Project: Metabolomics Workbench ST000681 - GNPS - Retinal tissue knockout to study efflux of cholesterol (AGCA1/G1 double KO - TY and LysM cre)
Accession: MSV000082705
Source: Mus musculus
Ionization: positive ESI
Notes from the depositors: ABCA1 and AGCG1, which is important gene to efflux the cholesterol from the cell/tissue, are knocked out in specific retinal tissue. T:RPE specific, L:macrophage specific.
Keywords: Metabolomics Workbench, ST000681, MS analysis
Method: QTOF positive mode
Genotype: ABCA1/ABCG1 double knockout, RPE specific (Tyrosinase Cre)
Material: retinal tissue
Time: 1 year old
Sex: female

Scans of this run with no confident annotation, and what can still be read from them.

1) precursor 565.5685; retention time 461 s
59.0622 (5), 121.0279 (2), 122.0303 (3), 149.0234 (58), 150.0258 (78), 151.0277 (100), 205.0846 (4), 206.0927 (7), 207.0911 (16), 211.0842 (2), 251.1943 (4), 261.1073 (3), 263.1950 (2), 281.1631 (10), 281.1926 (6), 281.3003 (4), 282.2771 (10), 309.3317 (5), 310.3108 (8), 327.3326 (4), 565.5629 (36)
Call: Composition C36H73N2O2+; not identified further. This scan alone may not settle the call.

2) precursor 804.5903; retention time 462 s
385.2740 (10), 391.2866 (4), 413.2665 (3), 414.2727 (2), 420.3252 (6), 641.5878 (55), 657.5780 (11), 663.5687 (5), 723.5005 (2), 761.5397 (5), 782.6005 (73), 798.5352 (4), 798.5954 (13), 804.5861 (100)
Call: Tentative composition C45H84NNaO7P+.

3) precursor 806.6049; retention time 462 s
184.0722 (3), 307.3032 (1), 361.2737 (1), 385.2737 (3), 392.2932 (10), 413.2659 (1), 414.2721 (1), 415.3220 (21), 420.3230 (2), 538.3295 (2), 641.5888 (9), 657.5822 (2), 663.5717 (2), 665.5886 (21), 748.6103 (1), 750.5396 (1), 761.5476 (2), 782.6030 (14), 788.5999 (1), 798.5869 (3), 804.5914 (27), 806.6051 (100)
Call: Tentative composition C47H85NO7P+. This scan alone may not settle the call.
Assigned peaks: m/z 184.0722 C5H15NO4P+; m/z 385.2737 C25H37O3+; m/z 415.3220 C27H43O3+; m/z 420.3230 C22H47NO4P+; m/z 538.3295 C29H49NO6P+; m/z 657.5822 C43H77O4+ (loss of C4H8NO3P); m/z 665.5886 C45H77O3+ (loss of C2H8NO4P); m/z 761.5476 C45H78O7P+ (loss of C2H7N); m/z 806.6051 C47H85NO7P+ (precursor)

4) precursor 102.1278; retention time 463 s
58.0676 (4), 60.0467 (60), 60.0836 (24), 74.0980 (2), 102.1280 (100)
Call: Tentative composition C6H16N+.

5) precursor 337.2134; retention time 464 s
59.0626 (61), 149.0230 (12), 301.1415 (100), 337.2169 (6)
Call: Likely metal adduct ion.

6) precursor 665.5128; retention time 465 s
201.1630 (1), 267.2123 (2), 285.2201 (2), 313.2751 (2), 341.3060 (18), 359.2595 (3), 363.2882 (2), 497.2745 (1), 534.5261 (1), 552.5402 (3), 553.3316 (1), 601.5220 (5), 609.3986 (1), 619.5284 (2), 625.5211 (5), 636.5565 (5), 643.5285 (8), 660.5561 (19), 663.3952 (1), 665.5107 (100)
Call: Composition C41H70NaO5+; not identified further. This ion alone may not settle the call.

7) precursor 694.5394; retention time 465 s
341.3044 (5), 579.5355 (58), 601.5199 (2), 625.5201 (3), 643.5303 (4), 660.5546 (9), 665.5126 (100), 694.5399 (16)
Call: C37H77NO8P+; most likely C37H73O8P as [M+NH4]+. No structure assigned. This scan alone may not settle the call.
Assigned peaks: m/z 341.3044 C21H41O3+; m/z 665.5126 C36H74O8P+ (loss of CH3N); m/z 694.5399 C37H77NO8P+ (precursor)

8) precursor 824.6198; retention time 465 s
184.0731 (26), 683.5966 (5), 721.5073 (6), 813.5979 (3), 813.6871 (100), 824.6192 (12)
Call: Tentative composition C47H87NO8P+. Some main peaks are unassigned, so the spectrum may be mixed.

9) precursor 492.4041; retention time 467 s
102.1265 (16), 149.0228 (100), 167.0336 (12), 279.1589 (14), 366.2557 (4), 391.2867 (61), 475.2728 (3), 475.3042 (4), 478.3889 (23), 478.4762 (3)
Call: Tentative composition C30H54NO4+. This scan alone may not settle the call.
Assigned peaks: m/z 149.0228 C8H5O3+; m/z 167.0336 C8H7O4+; m/z 279.1589 C16H23O4+; m/z 478.3889 C29H52NO4+ (loss of CH2)

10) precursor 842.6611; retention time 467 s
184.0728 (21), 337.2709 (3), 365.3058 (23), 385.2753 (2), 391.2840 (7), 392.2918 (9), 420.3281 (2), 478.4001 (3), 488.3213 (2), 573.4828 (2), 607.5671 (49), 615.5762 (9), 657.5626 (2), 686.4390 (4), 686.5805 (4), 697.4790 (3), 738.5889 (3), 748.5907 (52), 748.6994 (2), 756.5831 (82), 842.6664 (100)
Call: C48H93NO8P+; most likely C48H92NO8P as [M+H]+. No structure assigned. This scan alone may not settle the call.
Assigned peaks: m/z 184.0728 C5H15NO4P+; m/z 365.3058 C23H41O3+; m/z 391.2840 C24H39O4+; m/z 392.2918 C20H43NO4P+; m/z 607.5671 C39H75O4+; m/z 686.5805 C40H81NO5P+ (loss of C8H12O3); m/z 756.5831 C47H81O5P+•; m/z 842.6664 C48H93NO8P+ (precursor)

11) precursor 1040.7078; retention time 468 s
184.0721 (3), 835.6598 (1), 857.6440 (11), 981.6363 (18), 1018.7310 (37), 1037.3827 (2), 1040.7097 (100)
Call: Composition C62H100NNaO8P+; not identified further.

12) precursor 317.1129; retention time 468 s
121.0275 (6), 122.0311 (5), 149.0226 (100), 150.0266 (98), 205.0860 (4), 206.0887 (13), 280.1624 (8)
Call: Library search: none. Candidate ion formulas, none certain: C16H17N2O5+ 0.48.

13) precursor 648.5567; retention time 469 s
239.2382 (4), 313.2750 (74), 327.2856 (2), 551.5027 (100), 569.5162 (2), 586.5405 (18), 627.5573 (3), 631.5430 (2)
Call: Tentative composition C40H74NO5+.
Assigned peaks: m/z 313.2750 C19H37O3+; m/z 551.5027 C35H67O4+ (loss of C5H7NO)

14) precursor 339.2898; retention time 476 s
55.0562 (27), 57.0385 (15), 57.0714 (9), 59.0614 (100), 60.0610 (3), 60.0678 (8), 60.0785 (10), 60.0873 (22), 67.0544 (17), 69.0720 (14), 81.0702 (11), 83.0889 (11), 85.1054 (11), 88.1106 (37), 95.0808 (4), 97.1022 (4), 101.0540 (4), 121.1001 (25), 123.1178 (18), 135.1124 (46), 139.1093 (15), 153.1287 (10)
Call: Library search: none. No formula scored well. Small ions: 135.1124 C5H15N2O2+, 81.0702 C6H9+, 67.0544 C5H7+.

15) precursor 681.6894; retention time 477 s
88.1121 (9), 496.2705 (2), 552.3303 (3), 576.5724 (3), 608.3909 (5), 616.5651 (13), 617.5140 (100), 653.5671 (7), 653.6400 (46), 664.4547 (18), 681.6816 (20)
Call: Likely inorganic or metal-containing ion.

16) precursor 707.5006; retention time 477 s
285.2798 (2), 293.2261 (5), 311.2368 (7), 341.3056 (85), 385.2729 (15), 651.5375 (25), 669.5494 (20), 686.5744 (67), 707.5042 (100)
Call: Tentative composition C43H72KO5+.
Assigned peaks: m/z 293.2261 C22H29+; m/z 311.2368 C22H31O+; m/z 341.3056 C21H41O3+; m/z 651.5375 C43H71O4+ (loss of HKO); m/z 707.5042 C43H72KO5+ (precursor)

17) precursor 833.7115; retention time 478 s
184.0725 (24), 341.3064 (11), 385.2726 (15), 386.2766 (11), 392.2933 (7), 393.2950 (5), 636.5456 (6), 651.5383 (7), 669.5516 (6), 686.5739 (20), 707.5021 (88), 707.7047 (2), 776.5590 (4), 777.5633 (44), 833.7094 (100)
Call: Tentative composition C47H98N2O7P+. This scan alone may not settle the call.

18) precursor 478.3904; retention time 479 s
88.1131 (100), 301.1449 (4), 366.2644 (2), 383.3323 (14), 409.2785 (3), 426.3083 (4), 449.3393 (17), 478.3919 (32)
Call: Tentative composition C29H52NO4+. This scan alone may not settle the call.

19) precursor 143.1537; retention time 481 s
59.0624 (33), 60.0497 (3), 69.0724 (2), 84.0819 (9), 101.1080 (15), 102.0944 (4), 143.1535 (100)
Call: Tentative composition C8H19N2+. The call may need more than this one scan.

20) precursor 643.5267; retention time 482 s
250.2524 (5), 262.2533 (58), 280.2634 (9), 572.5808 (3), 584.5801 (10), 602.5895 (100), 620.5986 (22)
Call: Tentative composition C39H72NaO5+. This scan alone may not settle the call. Some main peaks are unassigned, so the spectrum may be mixed.

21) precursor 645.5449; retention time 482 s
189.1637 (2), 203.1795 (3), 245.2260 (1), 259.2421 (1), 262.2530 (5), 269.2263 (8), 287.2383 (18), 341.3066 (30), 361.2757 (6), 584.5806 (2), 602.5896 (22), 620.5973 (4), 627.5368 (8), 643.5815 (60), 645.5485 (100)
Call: Tentative composition C41H73O5+.

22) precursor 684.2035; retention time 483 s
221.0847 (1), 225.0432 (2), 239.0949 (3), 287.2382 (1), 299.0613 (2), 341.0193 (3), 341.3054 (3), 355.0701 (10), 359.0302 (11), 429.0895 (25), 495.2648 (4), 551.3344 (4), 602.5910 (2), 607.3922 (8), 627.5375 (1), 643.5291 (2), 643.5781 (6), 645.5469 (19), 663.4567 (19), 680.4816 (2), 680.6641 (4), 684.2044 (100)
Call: Likely siloxane background ion. This scan alone may not settle the call.
